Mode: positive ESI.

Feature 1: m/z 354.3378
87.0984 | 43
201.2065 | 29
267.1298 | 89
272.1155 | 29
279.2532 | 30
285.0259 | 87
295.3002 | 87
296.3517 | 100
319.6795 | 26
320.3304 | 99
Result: Tentative composition C22H44NO2+. Some main peaks are unassigned, so the spectrum may be mixed. Elutes at 14.2 min.

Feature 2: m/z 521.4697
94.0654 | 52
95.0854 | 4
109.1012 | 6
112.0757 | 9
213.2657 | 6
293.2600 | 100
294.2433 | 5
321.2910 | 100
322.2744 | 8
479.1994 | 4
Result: Formula candidates: C32H61N2O3+ 0.74. Top candidate: [M+H]+ of C32H60N2O3. Under C32H61N2O3+: main product ions: 322.2744 C20H36NO2+, 321.2910 C20H37N2O+, 294.2433 C18H32NO2+, 293.2600 C18H33N2O+, 112.0757 C6H10NO+, 109.1012 C8H13+, 95.0854 C7H11+, 94.0654 C6H8N+. Elutes at 14.5 min.

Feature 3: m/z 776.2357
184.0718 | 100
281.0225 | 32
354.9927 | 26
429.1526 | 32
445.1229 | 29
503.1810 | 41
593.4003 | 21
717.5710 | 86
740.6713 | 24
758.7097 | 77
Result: Reads as siloxane background ion. This scan alone may not settle the call. Estimated probability 0.93. Elutes at 13.9 min.

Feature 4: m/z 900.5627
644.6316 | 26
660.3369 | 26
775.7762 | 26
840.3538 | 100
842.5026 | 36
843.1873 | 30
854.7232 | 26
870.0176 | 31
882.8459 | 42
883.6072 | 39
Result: Tentative composition C47H83NO13P+. Another ion of the same compound would help confirm this. Some main peaks are unassigned, so the spectrum may be mixed. Elutes at 14.1 min.

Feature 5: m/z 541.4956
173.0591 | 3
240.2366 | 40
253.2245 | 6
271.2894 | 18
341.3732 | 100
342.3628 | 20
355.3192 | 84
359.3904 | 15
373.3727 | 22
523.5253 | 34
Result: The ion is C32H65N2O4+. This scan alone may not settle the call. Elutes at 13.8 min.

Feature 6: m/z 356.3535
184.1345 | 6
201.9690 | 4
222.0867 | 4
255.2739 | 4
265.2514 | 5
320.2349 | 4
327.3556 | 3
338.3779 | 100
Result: Tentative composition C22H46NO2+. Some main peaks are unassigned, so the spectrum may be mixed. Elutes at 13.8 min.

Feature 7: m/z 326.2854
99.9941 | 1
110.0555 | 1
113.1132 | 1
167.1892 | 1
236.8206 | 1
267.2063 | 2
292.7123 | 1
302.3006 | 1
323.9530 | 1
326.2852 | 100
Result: Tentative composition C23H36N+. This scan alone may not settle the call. Elutes at 13.7 min.

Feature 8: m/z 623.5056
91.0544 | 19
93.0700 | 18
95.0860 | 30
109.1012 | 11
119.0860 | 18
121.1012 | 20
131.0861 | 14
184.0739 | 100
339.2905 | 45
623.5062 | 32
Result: Formula candidates: C41H67O4+ 0.83. Under C41H67O4+: main product ions: 339.2905 C21H39O3+, 131.0861 C10H11+, 121.1012 C9H13+, 119.0860 C9H11+, 109.1012 C8H13+, 95.0860 C7H11+, 93.0700 C7H9+, 91.0544 C7H7+. Elutes at 14.1 min.

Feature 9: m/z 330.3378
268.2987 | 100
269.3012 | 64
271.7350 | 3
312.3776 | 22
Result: Tentative composition C20H44NO2+. This scan alone may not settle the call. Elutes at 14.2 min.

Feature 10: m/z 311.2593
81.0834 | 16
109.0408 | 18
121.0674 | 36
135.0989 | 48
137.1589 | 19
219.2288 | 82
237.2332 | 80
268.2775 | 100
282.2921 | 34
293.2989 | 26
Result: The ion is C19H35O3+. This scan alone may not settle the call. Some main peaks are unassigned, so the spectrum may be mixed. Elutes at 14.0 min.

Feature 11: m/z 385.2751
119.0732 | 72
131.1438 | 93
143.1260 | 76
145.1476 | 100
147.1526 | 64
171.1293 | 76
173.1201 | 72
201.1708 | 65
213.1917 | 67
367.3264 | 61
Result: The ion is C25H37O3+. This scan alone may not settle the call. Some main peaks are unassigned, so the spectrum may be mixed. Elutes at 13.8 min.

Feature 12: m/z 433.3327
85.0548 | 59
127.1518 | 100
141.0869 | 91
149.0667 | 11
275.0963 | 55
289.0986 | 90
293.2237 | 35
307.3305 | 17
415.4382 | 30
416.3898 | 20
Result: Tentative composition C27H45O4+. This scan alone may not settle the call. Some main peaks are unassigned, so the spectrum may be mixed. Elutes at 14.6 min.

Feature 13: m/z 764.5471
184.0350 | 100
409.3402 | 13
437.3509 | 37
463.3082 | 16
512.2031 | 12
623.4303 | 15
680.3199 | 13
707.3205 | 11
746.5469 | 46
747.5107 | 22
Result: Tentative composition C40H79NO10P+. This scan alone may not settle the call. Elutes at 14.0 min.

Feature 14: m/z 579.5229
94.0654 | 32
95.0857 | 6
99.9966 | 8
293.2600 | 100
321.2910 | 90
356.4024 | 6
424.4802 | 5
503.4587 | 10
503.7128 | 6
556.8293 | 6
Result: Low-mass fragments fit 95.0857 C7H11+, 94.0654 C6H8N+. Elutes at 14.5 min.

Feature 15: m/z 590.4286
121.0648 | 17 <C8H9O+>
131.0706 | 8 <C6H11O3+>
133.0865 | 100
147.0802 | 12 <C10H11O+>
165.0914 | 23 <C10H13O2+>
177.1123 | 21
209.1171 | 17 <C12H17O3+>
247.2070 | 39 <C17H27O+>
273.2216 | 8 <C19H29O+>
291.2330 | 64 <C19H31O2+>
Result: Tentatively CCCCCCCCCc1ccc(OCCOCCOCCOCCOCCOCCOCCOCCO)cc1 or a related isomer (C31H56O9, [M+NH4]+). Estimated probability 0.52. Elutes at 14.1 min.
Possible structures for C31H56O9 [M+NH4]+ (probability): CCCCCCCCCc1ccc(OCCOCCOCCOCCOCCOCCOCCOCCO)cc1: 0.34; CCC(C)CCC(CC)c1ccc(OCCOCCOCCOCCOCCOCCOCCOCCO)cc1: 0.04; CCCCCCC(C)(C)c1ccc(OCCOCCOCCOCCOCCOCCOCCOCCO)cc1: 0.04; CCCCC(CCCC)c1ccc(OCCOCCOCCOCCOCCOCCOCCOCCO)cc1: 0.03; none of these: 0.55

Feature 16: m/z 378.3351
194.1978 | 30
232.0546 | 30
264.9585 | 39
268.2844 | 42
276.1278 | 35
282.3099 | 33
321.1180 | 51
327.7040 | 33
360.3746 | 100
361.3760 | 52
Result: Tentative composition C22H45NNaO2+. Another ion of the same compound would help confirm this. Some main peaks are unassigned, so the spectrum may be mixed. Elutes at 14.7 min.

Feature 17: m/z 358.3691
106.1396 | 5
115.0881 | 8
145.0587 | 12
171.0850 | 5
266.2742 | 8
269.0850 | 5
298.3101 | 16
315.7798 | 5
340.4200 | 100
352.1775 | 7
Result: Tentative composition C22H48NO2+. Elutes at 14.2 min.

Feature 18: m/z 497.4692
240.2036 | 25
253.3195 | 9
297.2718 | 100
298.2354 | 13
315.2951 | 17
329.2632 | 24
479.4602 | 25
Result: The ion is C30H61N2O3+. This scan alone may not settle the call. Some main peaks are unassigned, so the spectrum may be mixed. Elutes at 13.9 min.

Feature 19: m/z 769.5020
120.9664 | 63
195.0032 | 11 <C3H9NaO6P+>
311.2589 | 99 <C19H35O3+>
333.2403 | 14 <C19H34NaO3+>
339.2902 | 100 <C21H39O3+>
361.2713 | 12
431.2177 | 97 <C19H37NaO7P+>
441.2375 | 4
459.2494 | 82 <C21H41NaO7P+>
524.3990 | 5
Result: Tentative composition C40H75NaO10P+. Class: Glycerophospholipids. Estimated probability 0.69. Elutes at 14.0 min.

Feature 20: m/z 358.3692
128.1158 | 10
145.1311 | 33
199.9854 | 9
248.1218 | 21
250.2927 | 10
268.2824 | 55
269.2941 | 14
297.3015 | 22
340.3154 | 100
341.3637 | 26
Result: Tentative composition C22H48NO2+. Elutes at 13.7 min.

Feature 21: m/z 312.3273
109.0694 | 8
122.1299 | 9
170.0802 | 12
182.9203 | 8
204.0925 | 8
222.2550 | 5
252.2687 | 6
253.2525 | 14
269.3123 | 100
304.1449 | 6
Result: Tentative composition C20H42NO+. Another ion of the same compound would help confirm this. Some main peaks are unassigned, so the spectrum may be mixed. Elutes at 14.2 min.

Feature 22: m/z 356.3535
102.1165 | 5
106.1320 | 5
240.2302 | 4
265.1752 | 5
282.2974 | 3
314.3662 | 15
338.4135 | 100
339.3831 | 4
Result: The ion is C22H46NO2+. Some main peaks are unassigned, so the spectrum may be mixed. Elutes at 14.3 min.

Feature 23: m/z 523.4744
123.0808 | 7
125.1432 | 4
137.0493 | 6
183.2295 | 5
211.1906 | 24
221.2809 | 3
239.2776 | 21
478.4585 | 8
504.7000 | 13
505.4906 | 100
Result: The ion is C33H63O4+. This scan alone may not settle the call. Some main peaks are unassigned, so the spectrum may be mixed. Elutes at 14.6 min.

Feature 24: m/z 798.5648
146.9822 | 19 <C2H5NaO4P+>
593.5175 | 3
615.4976 | 100 <C37H68NaO5+ (loss of C5H14NO4P)>
739.4899 | 17 <C39H73NaO9P+ (loss of C3H9N)>
798.5634 | 6 <C42H82NNaO9P+ precursor>
Result: C42H82NNaO9P+; most likely C42H82NO9P as [M+Na]+. No structure assigned. Estimated probability 0.76. Elutes at 14.3 min.

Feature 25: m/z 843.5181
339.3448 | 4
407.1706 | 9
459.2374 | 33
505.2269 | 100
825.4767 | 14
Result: Tentative composition C46H77NaO10P+. This scan alone may not settle the call. Some main peaks are unassigned, so the spectrum may be mixed. Elutes at 13.8 min.

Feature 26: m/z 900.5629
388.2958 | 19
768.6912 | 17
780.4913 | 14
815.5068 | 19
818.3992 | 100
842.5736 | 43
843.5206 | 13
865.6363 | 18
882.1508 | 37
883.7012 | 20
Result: Tentative composition C47H83NO13P+. This scan alone may not settle the call. Some main peaks are unassigned, so the spectrum may be mixed. Elutes at 14.6 min.

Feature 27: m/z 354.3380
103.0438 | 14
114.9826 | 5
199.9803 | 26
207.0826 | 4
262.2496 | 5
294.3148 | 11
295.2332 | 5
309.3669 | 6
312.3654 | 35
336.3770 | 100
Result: Tentative composition C22H44NO2+. This scan alone may not settle the call. Some main peaks are unassigned, so the spectrum may be mixed. Elutes at 13.8 min.

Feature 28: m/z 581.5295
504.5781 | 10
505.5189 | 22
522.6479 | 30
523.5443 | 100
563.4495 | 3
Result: Reads as inorganic or metal-containing ion. Estimated probability 0.65. Elutes at 14.5 min.

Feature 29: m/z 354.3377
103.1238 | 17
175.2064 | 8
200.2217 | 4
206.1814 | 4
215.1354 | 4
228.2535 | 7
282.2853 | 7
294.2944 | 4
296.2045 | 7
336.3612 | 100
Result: Tentative composition C22H44NO2+. Some main peaks are unassigned, so the spectrum may be mixed. Elutes at 14.7 min.

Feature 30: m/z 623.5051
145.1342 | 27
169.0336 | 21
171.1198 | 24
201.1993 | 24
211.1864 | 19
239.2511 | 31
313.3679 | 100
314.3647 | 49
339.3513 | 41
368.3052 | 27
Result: Tentative composition C41H67O4+. This scan alone may not settle the call. Some main peaks are unassigned, so the spectrum may be mixed. Elutes at 14.6 min.

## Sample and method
Species: Homo sapiens
Instrument: LTQ Orbitrap Velos
Time: 48 h
Treatment: viral protein NSP5 C145A mutant plasmid
Material: cells
Strain: HEK293T
Title: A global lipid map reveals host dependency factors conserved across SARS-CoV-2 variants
